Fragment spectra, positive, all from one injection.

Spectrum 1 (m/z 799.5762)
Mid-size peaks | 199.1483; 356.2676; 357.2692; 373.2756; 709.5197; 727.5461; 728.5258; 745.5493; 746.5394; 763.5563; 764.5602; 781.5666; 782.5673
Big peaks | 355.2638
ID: C48H79O9+; most likely C48H78O9 as [M+H]+. No structure assigned. Retention 6.6 min.
Candidates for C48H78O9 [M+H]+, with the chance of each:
  CC(CCC(=O)OC1CCC2(C)C(C1)CC(O)C1C2CC(O)C2(C)C(C(C)CCC(=O)O)CCC12)C1CCC2C3C(O)CC4CC(O)CCC4(C)C3CC(O)C12C (48%)
  CC(CCC(=O)OC(=O)CCC(C)C1CCC2C3C(O)CC4CC(O)CCC4(C)C3CC(O)C12C)C1CCC2C3C(O)CC4CC(O)CCC4(C)C3CC(O)C12C (7%)
  something else (45%)
Peak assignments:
  781.5666 C48H77O8+ (loss of H2O)
  763.5563 C48H75O7+ (loss of 2 H2O)
  727.5461 C45H75O7+ (loss of C3H4O2)
  373.2756 C24H37O3+
  355.2638 C24H35O2+
  199.1483 C15H19+

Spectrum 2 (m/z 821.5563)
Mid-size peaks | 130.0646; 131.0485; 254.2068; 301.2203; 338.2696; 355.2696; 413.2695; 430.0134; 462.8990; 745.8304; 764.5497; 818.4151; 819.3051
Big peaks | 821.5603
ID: Tentative composition C48H78NaO9+. This scan alone may not settle the call. Retention 6.6 min.

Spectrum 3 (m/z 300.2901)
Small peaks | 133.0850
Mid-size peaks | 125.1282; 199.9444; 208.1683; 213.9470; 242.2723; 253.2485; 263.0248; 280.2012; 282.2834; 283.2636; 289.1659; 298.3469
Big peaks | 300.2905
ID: The ion is C18H38NO2+. Retention 6.6 min.

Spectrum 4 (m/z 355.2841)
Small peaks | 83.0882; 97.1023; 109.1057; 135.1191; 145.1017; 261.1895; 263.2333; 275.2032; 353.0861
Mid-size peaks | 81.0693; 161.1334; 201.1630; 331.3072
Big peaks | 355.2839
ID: The ion is C21H39O4+. Retention 6.6 min.

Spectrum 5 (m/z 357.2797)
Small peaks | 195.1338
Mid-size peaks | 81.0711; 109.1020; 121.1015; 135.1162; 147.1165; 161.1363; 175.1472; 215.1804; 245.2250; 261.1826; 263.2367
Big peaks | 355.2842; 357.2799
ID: Tentative composition C24H37O2+. Retention 6.6 min.

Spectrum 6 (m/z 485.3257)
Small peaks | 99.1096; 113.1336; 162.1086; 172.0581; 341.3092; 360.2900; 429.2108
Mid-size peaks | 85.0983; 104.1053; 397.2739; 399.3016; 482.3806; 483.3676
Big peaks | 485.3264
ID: Tentative composition C30H45O5+. Retention 6.7 min.

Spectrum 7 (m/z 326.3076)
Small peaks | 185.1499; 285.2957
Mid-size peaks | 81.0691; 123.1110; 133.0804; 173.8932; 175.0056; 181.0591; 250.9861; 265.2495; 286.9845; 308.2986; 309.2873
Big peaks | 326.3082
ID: The ion is C20H40NO2+. This scan alone may not settle the call. Retention 6.8 min.

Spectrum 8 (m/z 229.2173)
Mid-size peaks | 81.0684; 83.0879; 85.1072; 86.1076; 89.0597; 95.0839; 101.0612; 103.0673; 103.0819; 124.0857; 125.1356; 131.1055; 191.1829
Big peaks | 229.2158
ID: The ion is C14H29O2+. This scan alone may not settle the call. Retention 6.8 min.

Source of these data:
Species: Homo sapiens
Instrument: impact
Study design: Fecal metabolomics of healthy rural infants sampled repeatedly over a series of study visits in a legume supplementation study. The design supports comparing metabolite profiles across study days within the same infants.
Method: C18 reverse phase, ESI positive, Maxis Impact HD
Extract: ethanol-water (9:1)
Clinical group: healthy
Time: day 24
Material: feces
Dataset: Malawi Legume Study
Keywords: Stool, metabolomics
Repository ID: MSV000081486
